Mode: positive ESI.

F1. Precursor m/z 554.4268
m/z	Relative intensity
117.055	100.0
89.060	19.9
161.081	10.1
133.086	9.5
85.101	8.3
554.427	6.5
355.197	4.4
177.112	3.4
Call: Tentatively CCCCCCCCCCCCCOCCOCCOCCOCCOCCOCCOCC(=O)OC or a related isomer (C28H56O9, [M+NH4]+). Likely class: Carboxylic acids and derivatives. Retention time: 11.3 min.
Fragment ions: m/z 85.101 C6H13+ | m/z 89.060 C4H9O2+ | m/z 117.055 C5H9O3+ | m/z 133.086 C6H13O3+ | m/z 161.081 C7H13O4+ | m/z 355.197 C15H31O9+ | m/z 554.427 C28H60NO9+ (precursor)
Structure candidates for C28H56O9 [M+NH4]+, most likely first: CCCCCCCCCCCCCOCCOCCOCCOCCOCCOCCOCC(=O)OC, p=65% | other, p=35%

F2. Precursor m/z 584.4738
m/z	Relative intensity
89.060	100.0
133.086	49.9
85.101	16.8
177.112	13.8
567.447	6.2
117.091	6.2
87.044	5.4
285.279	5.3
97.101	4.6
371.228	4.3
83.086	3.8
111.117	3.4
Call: Tentatively CCCCCCCCCCCCCCOCCOCCOCCOCCOCCOCCOCCOCCO or a related isomer (C30H62O9, [M+NH4]+). Likely class: Organooxygen compounds. Retention time: 11.3 min.
Fragment ions: m/z 85.101 C6H13+ | m/z 87.044 C4H7O2+ | m/z 89.060 C4H9O2+ | m/z 97.101 C7H13+ | m/z 117.091 C6H13O2+ | m/z 133.086 C6H13O3+ | m/z 177.112 C8H17O4+ | m/z 285.279 C18H37O2+ | m/z 371.228 C16H35O9+ | m/z 567.447 C30H63O9+ loss of NH3
Structure candidates for C30H62O9 [M+NH4]+, most likely first: CCCCCCCCCCCCCCOCCOCCOCCOCCOCCOCCOCCOCCO, p=65% | other, p=35%

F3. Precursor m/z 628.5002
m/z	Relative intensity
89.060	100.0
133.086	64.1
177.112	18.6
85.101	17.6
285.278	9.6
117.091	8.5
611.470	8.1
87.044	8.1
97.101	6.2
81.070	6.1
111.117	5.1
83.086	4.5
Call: Tentatively CCCCCCCCCCCCCCOCCOCCOCCOCCOCCOCCOCCOCCOCCO or a related isomer (C32H66O10, [M+NH4]+). Likely class: Organooxygen compounds. Retention time: 11.3 min.
Fragment ions: m/z 81.070 C6H9+ | m/z 83.086 C6H11+ | m/z 85.101 C6H13+ | m/z 87.044 C4H7O2+ | m/z 89.060 C4H9O2+ | m/z 97.101 C7H13+ | m/z 111.117 C8H15+ | m/z 117.091 C6H13O2+ | m/z 133.086 C6H13O3+ | m/z 177.112 C8H17O4+ | m/z 285.278 C18H37O2+
Structure candidates for C32H66O10 [M+NH4]+, most likely first: CCCCCCCCCCCCCCOCCOCCOCCOCCOCCOCCOCCOCCOCCO, p=68% | other, p=32%

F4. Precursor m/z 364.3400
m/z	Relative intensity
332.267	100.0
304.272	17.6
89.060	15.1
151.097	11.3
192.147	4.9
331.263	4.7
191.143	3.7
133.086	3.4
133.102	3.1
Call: Small ions: 151.097 C6H15O4+, 89.060 C4H9O2+. Formula: undetermined. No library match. Retention time: 11.3 min.

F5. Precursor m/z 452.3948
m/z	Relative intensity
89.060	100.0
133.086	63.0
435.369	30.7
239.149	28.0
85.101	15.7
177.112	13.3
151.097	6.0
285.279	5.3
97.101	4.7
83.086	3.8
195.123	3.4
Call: Likely CCCCCCCCCCCCCCOCCOCCOCCOCCOCCO or a close isomer (C24H50O6, [M+NH4]+). Likely class: Organooxygen compounds. Retention time: 11.3 min.
Fragment ions: m/z 85.101 C6H13+ | m/z 97.101 C7H13+ | m/z 151.097 C6H15O4+ | m/z 239.149 C10H23O6+ | m/z 435.369 C24H51O6+ loss of NH3
Structure candidates for C24H50O6 [M+NH4]+, most likely first: CCCCCCCCCCCCCCOCCOCCOCCOCCOCCO, p=73% | other, p=27%

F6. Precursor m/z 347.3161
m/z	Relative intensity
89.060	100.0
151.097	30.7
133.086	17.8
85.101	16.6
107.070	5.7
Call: Likely 2-[2-(2-tetradecoxyethoxy)ethoxy]ethanol, CCCCCCCCCCCCCCOCCOCCOCCO or a close isomer (C20H42O4, [M+H]+). Likely class: Organooxygen compounds. Retention time: 11.4 min.
Fragment ions: m/z 85.101 C6H13+ | m/z 107.070 C4H11O3+ | m/z 151.097 C6H15O4+
Structure candidates for C20H42O4 [M+H]+, most likely first: 2-[2-(2-tetradecoxyethoxy)ethoxy]ethanol, CCCCCCCCCCCCCCOCCOCCOCCO, p=72% | other, p=28%

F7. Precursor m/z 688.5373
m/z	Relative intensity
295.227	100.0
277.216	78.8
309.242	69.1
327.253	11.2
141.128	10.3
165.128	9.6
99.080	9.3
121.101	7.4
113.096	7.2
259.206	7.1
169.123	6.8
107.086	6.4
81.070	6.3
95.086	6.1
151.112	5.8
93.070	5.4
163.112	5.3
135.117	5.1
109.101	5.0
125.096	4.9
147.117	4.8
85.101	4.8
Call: Tentative formulas, best first: C38H74NO9+ 0.78. Top candidate: [M+H]+ of C38H73NO9. If C38H74NO9+: fragments: 327.253 C19H35O4+, 309.242 C19H33O3+, 295.227 C18H31O3+, 277.216 C18H29O2+, 259.206 C18H27O+, 169.123 C10H17O2+, 165.128 C11H17O+, 163.112 C11H15O+, 151.112 C10H15O+, 147.117 C11H15+, 141.128 C9H17O+, 135.117 C10H15+, 125.096 C8H13O+, 121.101 C9H13+, 113.096 C7H13O+, 109.101 C8H13+, 107.086 C8H11+, 99.080 C6H11O+, 95.086 C7H11+, 93.070 C7H9+, 85.101 C6H13+, 81.070 C6H9+. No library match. Retention time: 11.4 min.

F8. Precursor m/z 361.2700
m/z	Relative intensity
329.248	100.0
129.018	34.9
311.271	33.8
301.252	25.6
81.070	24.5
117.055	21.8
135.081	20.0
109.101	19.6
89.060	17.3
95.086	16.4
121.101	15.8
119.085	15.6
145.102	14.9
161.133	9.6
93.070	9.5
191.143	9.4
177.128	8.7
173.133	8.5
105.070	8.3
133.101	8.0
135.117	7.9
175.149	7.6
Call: Small ions: 161.133 C12H17+, 145.102 C11H13+, 135.117 C10H15+, 135.081 C9H11O+, 133.101 C10H13+, 129.018 C5H5O4+, 121.101 C9H13+, 119.085 C9H11+, 117.055 C5H9O3+, 109.101 C8H13+, 105.070 C8H9+, 95.086 C7H11+, 93.070 C7H9+, 89.060 C4H9O2+, 81.070 C6H9+. Formula: undetermined. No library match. Retention time: 11.4 min.

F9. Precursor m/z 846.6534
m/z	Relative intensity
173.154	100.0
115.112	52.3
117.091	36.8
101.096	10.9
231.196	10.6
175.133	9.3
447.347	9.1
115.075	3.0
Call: C43H92NO14+; most likely C43H88O14 as [M+NH4]+. No structure assigned. Retention time: 11.4 min.
Fragment ions: m/z 101.096 C6H13O+ | m/z 115.112 C7H15O+ | m/z 117.091 C6H13O2+ | m/z 173.154 C10H21O2+ | m/z 175.133 C9H19O3+ | m/z 231.196 C13H27O3+ | m/z 447.347 C28H47O4+
Structure candidates for C43H88O14 [M+NH4]+, most likely first: CCCCOCC(C)OCC(C)OCC(C)OCC(C)OCC(C)OCC(C)OCC(C)OCC(C)OCC(C)OCC(C)OCC(C)OCC(C)OCC(C)O (in silico), p=17% | CCCCOC(C)COC(C)COC(C)COC(C)COC(C)COC(C)COC(C)COC(C)COC(C)COC(C)COC(C)COC(C)COC(C)CO, p=9% | other, p=74%

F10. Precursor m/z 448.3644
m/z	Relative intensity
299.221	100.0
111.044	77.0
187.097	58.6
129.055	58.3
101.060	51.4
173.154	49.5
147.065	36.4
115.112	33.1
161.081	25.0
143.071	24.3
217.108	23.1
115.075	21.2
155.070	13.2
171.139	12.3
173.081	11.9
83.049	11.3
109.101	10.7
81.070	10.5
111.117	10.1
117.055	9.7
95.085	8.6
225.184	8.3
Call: C24H50NO6+; most likely C24H46O6 as [M+NH4]+. No structure assigned. Retention time: 11.4 min.
Fragment ions: m/z 81.070 C6H9+ | m/z 83.049 C5H7O+ | m/z 95.085 C7H11+ | m/z 101.060 C5H9O2+ | m/z 109.101 C8H13+ | m/z 111.044 C6H7O2+ | m/z 111.117 C8H15+ | m/z 115.075 C6H11O2+ | m/z 115.112 C7H15O+ | m/z 117.055 C5H9O3+ | m/z 129.055 C6H9O3+ | m/z 143.071 C7H11O3+ | m/z 147.065 C6H11O4+ | m/z 155.070 C8H11O3+ | m/z 161.081 C7H13O4+ | m/z 171.139 C10H19O2+ | m/z 173.081 C8H13O4+ | m/z 173.154 C10H21O2+ | m/z 187.097 C9H15O4+ | m/z 217.108 C10H17O5+

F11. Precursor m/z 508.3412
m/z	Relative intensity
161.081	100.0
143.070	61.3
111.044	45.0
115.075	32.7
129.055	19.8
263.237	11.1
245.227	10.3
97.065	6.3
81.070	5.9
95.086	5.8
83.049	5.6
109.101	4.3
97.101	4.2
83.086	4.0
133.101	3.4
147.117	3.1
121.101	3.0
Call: Small ions: 161.081 C7H13O4+, 143.070 C7H11O3+, 129.055 C6H9O3+, 115.075 C6H11O2+, 111.044 C6H7O2+, 97.065 C6H9O+, 95.086 C7H11+, 83.049 C5H7O+, 81.070 C6H9+. Tentative formulas, best first: C32H46NO4+ 0.19; C25H51NO7P+ 0.16. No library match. Retention time: 11.5 min.

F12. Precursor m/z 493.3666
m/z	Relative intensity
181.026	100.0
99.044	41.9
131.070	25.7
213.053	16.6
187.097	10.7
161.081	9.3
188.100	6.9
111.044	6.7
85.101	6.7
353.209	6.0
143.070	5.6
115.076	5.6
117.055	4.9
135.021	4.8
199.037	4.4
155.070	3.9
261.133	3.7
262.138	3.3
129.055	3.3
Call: Small ions: 161.081 C7H13O4+, 143.070 C7H11O3+, 131.070 C6H11O3+, 115.076 C6H11O2+, 111.044 C6H7O2+, 99.044 C5H7O2+, 85.101 C6H13+. Tentative formulas, best first: C26H54O6P+ 0.16. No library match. Retention time: 11.5 min.

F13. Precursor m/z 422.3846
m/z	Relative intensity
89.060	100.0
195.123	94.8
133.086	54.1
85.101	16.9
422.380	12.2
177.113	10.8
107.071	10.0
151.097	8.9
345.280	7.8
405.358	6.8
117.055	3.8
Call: Tentatively 2-[2-[2-(2-pentadecoxyethoxy)ethoxy]ethoxy]ethanol, CCCCCCCCCCCCCCCOCCOCCOCCOCCO or a related isomer (C23H48O5, [M+NH4]+). Retention time: 11.5 min.
Fragment ions: m/z 85.101 C6H13+ | m/z 107.071 C4H11O3+ | m/z 151.097 C6H15O4+ | m/z 195.123 C8H19O5+ | m/z 405.358 C23H49O5+ loss of NH3 | m/z 422.380 C23H52NO5+ (precursor)
Structure candidates for C23H48O5 [M+NH4]+, most likely first: 2-[2-[2-(2-pentadecoxyethoxy)ethoxy]ethoxy]ethanol, CCCCCCCCCCCCCCCOCCOCCOCCOCCO, p=51% | other, p=49%

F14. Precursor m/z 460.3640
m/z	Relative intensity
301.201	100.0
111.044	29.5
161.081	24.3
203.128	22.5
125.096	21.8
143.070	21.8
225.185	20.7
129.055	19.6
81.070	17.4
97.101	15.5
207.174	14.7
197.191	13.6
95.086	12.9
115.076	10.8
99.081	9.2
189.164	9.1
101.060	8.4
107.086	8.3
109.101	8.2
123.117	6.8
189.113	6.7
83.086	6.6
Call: Tentative composition C25H50NO6+. Retention time: 11.5 min.
Fragment ions: m/z 81.070 C6H9+ | m/z 83.086 C6H11+ | m/z 95.086 C7H11+ | m/z 97.101 C7H13+ | m/z 99.081 C6H11O+ | m/z 101.060 C5H9O2+ | m/z 107.086 C8H11+ | m/z 109.101 C8H13+ | m/z 111.044 C6H7O2+ | m/z 115.076 C6H11O2+ | m/z 123.117 C9H15+ | m/z 125.096 C8H13O+ | m/z 129.055 C6H9O3+ | m/z 143.070 C7H11O3+ | m/z 161.081 C7H13O4+ | m/z 189.113 C9H17O4+ | m/z 189.164 C14H21+ | m/z 197.191 C13H25O+ | m/z 203.128 C10H19O4+ | m/z 207.174 C14H23O+ | m/z 225.185 C14H25O2+ | m/z 301.201 C16H29O5+

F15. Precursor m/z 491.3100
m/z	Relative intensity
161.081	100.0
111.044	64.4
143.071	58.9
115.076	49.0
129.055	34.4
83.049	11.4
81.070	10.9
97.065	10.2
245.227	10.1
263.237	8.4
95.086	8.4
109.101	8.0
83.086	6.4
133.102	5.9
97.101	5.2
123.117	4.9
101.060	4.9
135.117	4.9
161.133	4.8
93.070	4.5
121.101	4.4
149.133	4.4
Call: Small ions: 161.081 C7H13O4+, 143.071 C7H11O3+, 129.055 C6H9O3+, 115.076 C6H11O2+, 111.044 C6H7O2+, 109.101 C8H13+, 97.101 C7H13+, 97.065 C6H9O+, 95.086 C7H11+, 83.086 C6H11+, 83.049 C5H7O+, 81.070 C6H9+. Tentative formulas, best first: C25H44N2NaO6+ 0.17. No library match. Retention time: 11.5 min.

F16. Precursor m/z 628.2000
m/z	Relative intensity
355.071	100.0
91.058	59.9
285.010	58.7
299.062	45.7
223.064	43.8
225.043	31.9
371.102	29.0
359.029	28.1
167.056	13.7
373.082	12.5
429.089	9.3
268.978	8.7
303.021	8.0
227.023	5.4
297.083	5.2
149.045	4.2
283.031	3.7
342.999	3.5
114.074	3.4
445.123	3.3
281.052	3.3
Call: Reads as siloxane background ion. Retention time: 11.5 min.

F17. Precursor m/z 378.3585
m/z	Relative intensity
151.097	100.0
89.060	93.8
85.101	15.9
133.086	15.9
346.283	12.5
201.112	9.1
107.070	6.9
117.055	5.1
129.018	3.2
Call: Tentatively 2-[2-(2-pentadecoxyethoxy)ethoxy]ethanol, CCCCCCCCCCCCCCCOCCOCCOCCO or a related isomer (C21H44O4, [M+NH4]+). Likely class: Organooxygen compounds. Retention time: 11.5 min.
Fragment ions: m/z 85.101 C6H13+ | m/z 107.070 C4H11O3+ | m/z 117.055 C5H9O3+ | m/z 151.097 C6H15O4+
Structure candidates for C21H44O4 [M+NH4]+, most likely first: 2-[2-(2-pentadecoxyethoxy)ethoxy]ethanol, CCCCCCCCCCCCCCCOCCOCCOCCO, p=64% | other, p=36%

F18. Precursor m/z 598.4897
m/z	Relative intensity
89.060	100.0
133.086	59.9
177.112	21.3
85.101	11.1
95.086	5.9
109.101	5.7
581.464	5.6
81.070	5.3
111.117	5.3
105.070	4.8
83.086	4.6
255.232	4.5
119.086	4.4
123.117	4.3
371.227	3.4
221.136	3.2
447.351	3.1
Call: Tentatively CCCCCCCCCCCCCCCOCCOCCOCCOCCOCCOCCOCCOCCO or a related isomer (C31H64O9, [M+NH4]+). Likely class: Organooxygen compounds. Retention time: 11.6 min.
Fragment ions: m/z 81.070 C6H9+ | m/z 83.086 C6H11+ | m/z 85.101 C6H13+ | m/z 95.086 C7H11+ | m/z 105.070 C8H9+ | m/z 109.101 C8H13+ | m/z 111.117 C8H15+ | m/z 119.086 C9H11+ | m/z 123.117 C9H15+ | m/z 255.232 C16H31O2+ | m/z 581.464 C31H65O9+ loss of NH3
Structure candidates for C31H64O9 [M+NH4]+, most likely first: CCCCCCCCCCCCCCCOCCOCCOCCOCCOCCOCCOCCOCCO, p=65% | other, p=35%

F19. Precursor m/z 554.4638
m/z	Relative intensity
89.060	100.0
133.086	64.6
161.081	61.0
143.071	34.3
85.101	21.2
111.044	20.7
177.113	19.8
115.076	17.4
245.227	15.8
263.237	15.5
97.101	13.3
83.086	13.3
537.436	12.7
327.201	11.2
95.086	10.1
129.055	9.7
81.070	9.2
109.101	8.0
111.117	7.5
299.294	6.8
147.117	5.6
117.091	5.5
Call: Tentatively CCCCCCCCCCCCCCCOCCOCCOCCOCCOCCOCCOCCO or a related isomer (C29H60O8, [M+NH4]+). Retention time: 11.6 min.
Fragment ions: m/z 81.070 C6H9+ | m/z 83.086 C6H11+ | m/z 85.101 C6H13+ | m/z 95.086 C7H11+ | m/z 97.101 C7H13+ | m/z 109.101 C8H13+ | m/z 111.044 C6H7O2+ | m/z 111.117 C8H15+ | m/z 115.076 C6H11O2+ | m/z 117.091 C6H13O2+ | m/z 129.055 C6H9O3+ | m/z 143.071 C7H11O3+ | m/z 147.117 C11H15+ | m/z 161.081 C7H13O4+ | m/z 245.227 C18H29+ | m/z 263.237 C18H31O+ | m/z 299.294 C19H39O2+ | m/z 327.201 C14H31O8+ | m/z 537.436 C29H61O8+ loss of NH3
Structure candidates for C29H60O8 [M+NH4]+, most likely first: CCCCCCCCCCCCCCCOCCOCCOCCOCCOCCOCCOCCO, p=27% | other, p=73%

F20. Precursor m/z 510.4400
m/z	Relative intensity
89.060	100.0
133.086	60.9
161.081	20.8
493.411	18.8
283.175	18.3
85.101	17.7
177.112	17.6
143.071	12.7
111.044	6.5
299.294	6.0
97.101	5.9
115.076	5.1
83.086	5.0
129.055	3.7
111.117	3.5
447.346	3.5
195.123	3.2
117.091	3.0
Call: Small ions: 161.081 C7H13O4+, 143.071 C7H11O3+, 133.086 C6H13O3+, 115.076 C6H11O2+, 111.044 C6H7O2+, 97.101 C7H13+, 89.060 C4H9O2+, 85.101 C6H13+, 83.086 C6H11+. Formula: undetermined. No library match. Retention time: 11.6 min.

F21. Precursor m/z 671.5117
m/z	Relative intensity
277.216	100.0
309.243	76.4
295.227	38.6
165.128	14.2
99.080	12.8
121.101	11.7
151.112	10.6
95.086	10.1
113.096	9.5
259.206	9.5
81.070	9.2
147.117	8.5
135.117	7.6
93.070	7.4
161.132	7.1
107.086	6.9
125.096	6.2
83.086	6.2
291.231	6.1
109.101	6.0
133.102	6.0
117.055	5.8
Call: Small ions: 165.128 C11H17O+, 161.132 C12H17+, 151.112 C10H15O+, 147.117 C11H15+, 135.117 C10H15+, 133.102 C10H13+, 125.096 C8H13O+, 121.101 C9H13+, 117.055 C5H9O3+, 113.096 C7H13O+, 109.101 C8H13+, 107.086 C8H11+, 99.080 C6H11O+, 95.086 C7H11+, 93.070 C7H9+, 83.086 C6H11+, 81.070 C6H9+. Tentative formulas, best first: C39H67N4O5+ 0.34; C38H71O9+ 0.09. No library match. Retention time: 11.6 min.

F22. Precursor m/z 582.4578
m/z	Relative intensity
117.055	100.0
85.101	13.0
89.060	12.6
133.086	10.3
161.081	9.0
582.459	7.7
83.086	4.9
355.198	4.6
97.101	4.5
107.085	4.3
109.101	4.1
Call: Likely CCCCCCCCCCCCCCCOCCOCCOCCOCCOCCOCCOCC(=O)OC or a close isomer (C30H60O9, [M+NH4]+). Likely class: Carboxylic acids and derivatives. Retention time: 11.6 min.
Fragment ions: m/z 83.086 C6H11+ | m/z 85.101 C6H13+ | m/z 89.060 C4H9O2+ | m/z 97.101 C7H13+ | m/z 107.085 C8H11+ | m/z 109.101 C8H13+ | m/z 117.055 C5H9O3+ | m/z 133.086 C6H13O3+ | m/z 161.081 C7H13O4+ | m/z 582.459 C30H64NO9+ (precursor)
Structure candidates for C30H60O9 [M+NH4]+, most likely first: CCCCCCCCCCCCCCCOCCOCCOCCOCCOCCOCCOCC(=O)OC, p=71% | other, p=29%

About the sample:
Source given for the study: environmental samples
Mass spectrometer: Q Exactive
Sample: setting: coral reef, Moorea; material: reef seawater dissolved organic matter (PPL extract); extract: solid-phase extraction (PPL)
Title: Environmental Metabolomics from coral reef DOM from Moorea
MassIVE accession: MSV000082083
